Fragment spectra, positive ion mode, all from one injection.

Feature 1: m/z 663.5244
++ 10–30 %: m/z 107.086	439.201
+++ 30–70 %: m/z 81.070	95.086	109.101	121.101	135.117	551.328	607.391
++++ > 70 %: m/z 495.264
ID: Small ions: 135.117 C10H15+, 121.101 C9H13+, 109.101 C8H13+, 107.086 C8H11+, 95.086 C7H11+, 81.070 C6H9+. Retention 1233 s.

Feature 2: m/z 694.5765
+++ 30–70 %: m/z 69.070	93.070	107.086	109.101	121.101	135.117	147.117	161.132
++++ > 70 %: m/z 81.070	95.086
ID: Tentative formulas, best first: C45H76NO4+ (100% of fragment height). If right, neutral C45H72O4, [M+NH4]+. Under C45H76NO4+: fragments: 161.132 C12H17+, 147.117 C11H15+, 135.117 C10H15+, 121.101 C9H13+, 109.101 C8H13+, 107.086 C8H11+, 95.086 C7H11+, 93.070 C7H9+, 81.070 C6H9+, 69.070 C5H9+. Retention 1241 s.

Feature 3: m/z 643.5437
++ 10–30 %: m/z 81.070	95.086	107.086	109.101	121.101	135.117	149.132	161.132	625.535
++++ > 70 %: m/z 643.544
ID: Precursor loses H2O to 625.535. Small ions: 161.132 C12H17+, 149.132 C11H17+, 135.117 C10H15+, 121.101 C9H13+, 109.101 C8H13+, 107.086 C8H11+, 95.086 C7H11+. Retention 1243 s.

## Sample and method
Species: Solanum
Mass spectrometer: Q Exactive Plus
Preparation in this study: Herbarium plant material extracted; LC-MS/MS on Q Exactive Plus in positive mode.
Material: herbarium plant specimen
Method: positive mode, Q Exactive Plus
Project: RFA Herbarium Solanum samples 2018
Keywords: Solanum, Herbarium
MassIVE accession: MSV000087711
